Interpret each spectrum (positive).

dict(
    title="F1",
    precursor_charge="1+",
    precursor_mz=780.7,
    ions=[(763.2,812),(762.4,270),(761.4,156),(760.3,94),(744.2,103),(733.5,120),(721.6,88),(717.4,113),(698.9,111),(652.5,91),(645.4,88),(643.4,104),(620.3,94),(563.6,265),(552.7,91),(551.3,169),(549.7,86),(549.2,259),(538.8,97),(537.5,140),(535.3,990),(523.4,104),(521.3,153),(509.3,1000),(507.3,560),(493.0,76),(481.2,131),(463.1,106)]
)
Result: Tentative composition C48H94NO6+. A better scan would help confirm this. Retention time: 59.7 min.

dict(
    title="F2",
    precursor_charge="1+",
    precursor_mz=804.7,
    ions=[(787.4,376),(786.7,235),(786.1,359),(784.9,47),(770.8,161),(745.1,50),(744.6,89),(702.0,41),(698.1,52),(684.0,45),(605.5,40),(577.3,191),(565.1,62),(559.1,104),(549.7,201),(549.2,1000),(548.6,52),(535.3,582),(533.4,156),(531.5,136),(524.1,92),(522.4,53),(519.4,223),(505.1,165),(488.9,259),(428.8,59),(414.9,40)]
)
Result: Tentative composition C50H94NO6+. A better scan would help confirm this. Retention time: 58.4 min.

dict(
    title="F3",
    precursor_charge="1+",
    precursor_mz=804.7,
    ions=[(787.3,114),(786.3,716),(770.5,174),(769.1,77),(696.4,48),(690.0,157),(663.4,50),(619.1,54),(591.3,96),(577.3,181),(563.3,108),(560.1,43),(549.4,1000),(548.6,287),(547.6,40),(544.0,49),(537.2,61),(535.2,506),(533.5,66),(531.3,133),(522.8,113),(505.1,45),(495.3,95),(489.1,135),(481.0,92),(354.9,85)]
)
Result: Tentative composition C50H94NO6+. A better scan would help confirm this. Retention time: 58.6 min.

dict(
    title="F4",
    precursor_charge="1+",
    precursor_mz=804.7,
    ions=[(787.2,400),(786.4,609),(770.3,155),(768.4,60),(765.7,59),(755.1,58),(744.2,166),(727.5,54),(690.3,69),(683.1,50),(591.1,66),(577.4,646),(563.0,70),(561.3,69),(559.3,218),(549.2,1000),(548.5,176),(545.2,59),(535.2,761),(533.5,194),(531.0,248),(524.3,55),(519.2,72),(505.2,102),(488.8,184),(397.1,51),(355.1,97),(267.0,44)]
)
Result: Tentative composition C50H94NO6+. A better scan would help confirm this. Retention time: 58.5 min.

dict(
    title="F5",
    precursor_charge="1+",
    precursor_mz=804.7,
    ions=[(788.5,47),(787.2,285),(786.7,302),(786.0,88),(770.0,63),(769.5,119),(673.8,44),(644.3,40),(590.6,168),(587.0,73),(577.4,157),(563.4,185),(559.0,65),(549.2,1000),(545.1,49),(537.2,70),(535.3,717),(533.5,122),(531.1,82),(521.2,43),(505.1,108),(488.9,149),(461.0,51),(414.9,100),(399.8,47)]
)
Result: Tentative composition C50H94NO6+. A better scan would help confirm this. Retention time: 58.4 min.

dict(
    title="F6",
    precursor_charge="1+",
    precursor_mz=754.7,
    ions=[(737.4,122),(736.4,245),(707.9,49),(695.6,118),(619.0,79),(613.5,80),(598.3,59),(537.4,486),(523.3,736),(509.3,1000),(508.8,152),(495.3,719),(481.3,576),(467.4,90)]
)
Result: Tentative composition C46H92NO6+. Retention time: 59.2 min.

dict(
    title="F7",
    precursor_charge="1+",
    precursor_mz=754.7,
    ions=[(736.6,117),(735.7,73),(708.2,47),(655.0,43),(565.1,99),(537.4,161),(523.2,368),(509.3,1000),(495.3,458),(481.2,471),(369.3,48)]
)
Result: Tentative composition C46H92NO6+. Retention time: 59.3 min.

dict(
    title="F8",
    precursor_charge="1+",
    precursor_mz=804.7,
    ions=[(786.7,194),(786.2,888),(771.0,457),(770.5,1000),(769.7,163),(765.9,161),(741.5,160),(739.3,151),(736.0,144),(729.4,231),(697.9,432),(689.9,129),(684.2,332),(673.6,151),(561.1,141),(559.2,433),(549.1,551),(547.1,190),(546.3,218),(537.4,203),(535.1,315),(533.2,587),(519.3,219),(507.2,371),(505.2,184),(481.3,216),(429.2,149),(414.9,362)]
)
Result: Tentative composition C50H94NO6+. A better scan would help confirm this. Retention time: 57.3 min.

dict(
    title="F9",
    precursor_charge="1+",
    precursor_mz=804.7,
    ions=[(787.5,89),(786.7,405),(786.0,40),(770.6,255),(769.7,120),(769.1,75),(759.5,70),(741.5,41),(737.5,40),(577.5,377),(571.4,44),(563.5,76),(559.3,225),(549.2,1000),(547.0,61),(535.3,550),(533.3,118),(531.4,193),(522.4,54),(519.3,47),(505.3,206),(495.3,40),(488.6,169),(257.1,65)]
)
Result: Tentative composition C50H94NO6+. Retention time: 58.5 min.

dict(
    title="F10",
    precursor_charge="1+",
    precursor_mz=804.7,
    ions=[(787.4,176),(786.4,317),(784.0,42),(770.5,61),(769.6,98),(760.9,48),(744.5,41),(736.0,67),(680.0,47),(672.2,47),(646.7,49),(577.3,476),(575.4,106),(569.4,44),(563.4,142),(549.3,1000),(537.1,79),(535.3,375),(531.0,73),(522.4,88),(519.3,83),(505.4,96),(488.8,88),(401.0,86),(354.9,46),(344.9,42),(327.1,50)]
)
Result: Tentative composition C50H94NO6+. A better scan would help confirm this. Retention time: 58.5 min.

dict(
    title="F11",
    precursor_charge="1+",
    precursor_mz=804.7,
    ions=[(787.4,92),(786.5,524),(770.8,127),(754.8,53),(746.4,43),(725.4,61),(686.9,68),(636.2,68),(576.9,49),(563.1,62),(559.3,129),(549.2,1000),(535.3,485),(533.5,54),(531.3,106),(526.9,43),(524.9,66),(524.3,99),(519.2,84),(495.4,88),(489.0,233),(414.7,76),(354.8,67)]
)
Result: Tentative composition C50H94NO6+. A better scan would help confirm this. Retention time: 58.3 min.

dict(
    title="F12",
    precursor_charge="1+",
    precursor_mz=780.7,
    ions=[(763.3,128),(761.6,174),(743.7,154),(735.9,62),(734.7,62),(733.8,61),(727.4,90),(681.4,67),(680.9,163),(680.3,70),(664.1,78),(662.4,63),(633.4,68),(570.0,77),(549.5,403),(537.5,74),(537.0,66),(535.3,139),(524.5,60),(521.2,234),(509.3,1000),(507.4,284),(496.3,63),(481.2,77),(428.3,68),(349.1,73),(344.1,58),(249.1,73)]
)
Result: Tentative composition C48H94NO6+. A better scan would help confirm this. Retention time: 59.8 min.

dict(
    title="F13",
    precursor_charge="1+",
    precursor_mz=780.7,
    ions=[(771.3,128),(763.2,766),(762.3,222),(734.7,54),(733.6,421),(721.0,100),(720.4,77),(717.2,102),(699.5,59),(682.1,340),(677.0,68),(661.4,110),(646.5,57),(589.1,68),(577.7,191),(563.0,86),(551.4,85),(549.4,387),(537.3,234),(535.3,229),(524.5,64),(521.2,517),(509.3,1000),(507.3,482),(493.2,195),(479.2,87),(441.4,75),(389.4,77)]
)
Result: Tentative composition C48H94NO6+. A better scan would help confirm this. Retention time: 59.8 min.

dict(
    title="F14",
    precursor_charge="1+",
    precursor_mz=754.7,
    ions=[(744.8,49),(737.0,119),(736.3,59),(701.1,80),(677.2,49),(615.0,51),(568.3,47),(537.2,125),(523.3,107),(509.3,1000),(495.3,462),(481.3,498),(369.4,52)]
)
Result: Tentative composition C46H92NO6+. A better scan would help confirm this. Retention time: 59.0 min.

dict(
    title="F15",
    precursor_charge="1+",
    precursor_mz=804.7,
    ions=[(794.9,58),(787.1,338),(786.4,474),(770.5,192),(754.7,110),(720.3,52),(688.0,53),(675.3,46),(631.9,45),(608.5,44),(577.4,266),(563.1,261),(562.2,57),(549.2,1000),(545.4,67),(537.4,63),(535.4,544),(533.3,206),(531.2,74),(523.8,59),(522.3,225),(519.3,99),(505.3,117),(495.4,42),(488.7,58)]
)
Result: Tentative composition C50H94NO6+. A better scan would help confirm this. Retention time: 58.6 min.

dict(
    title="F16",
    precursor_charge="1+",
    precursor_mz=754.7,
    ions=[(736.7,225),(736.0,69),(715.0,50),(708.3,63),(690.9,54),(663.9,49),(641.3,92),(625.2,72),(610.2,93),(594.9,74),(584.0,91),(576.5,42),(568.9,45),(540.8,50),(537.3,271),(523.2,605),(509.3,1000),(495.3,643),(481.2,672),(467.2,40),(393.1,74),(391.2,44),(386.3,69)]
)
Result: Tentative composition C46H92NO6+. A better scan would help confirm this. Retention time: 59.0 min.

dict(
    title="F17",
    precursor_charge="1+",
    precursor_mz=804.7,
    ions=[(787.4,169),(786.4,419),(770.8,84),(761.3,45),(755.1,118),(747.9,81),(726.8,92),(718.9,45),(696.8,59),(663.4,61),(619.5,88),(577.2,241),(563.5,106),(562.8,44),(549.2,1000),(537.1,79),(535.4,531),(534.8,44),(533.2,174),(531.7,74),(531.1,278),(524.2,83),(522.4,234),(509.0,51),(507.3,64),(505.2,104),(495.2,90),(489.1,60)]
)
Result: Tentative composition C50H94NO6+. A better scan would help confirm this. Retention time: 58.7 min.

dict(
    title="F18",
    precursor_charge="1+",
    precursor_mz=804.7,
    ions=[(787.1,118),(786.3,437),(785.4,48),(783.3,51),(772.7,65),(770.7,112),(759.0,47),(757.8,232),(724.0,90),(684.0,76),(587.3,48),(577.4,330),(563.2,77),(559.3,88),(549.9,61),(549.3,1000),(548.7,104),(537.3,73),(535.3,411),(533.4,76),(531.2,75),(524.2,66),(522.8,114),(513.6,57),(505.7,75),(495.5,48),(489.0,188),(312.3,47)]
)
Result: Tentative composition C50H94NO6+. A better scan would help confirm this. Retention time: 58.6 min.

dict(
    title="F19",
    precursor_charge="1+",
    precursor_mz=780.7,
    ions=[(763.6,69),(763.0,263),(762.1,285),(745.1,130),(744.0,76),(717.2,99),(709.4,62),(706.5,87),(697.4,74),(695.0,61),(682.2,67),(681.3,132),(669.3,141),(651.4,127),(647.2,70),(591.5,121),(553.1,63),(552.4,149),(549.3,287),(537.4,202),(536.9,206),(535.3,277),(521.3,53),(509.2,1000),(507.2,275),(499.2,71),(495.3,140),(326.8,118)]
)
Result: Tentative composition C48H94NO6+. A better scan would help confirm this. Retention time: 59.9 min.

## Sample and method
Sample origin: Homo sapiens
Preparation in this study: Lipid extraction from cultured fibroblasts; lipidomics by LC-MS.
Sample metadata: material: fibroblast cells; treatment: mock infection
Data set: MetaboLights MTBLS652 - GNPS Infection-Induced Peroxisome Biogenesis Is a Metabolic Strategy for Herpesvirus Replication
Tags: GNPS Metabolomics MetaboLights
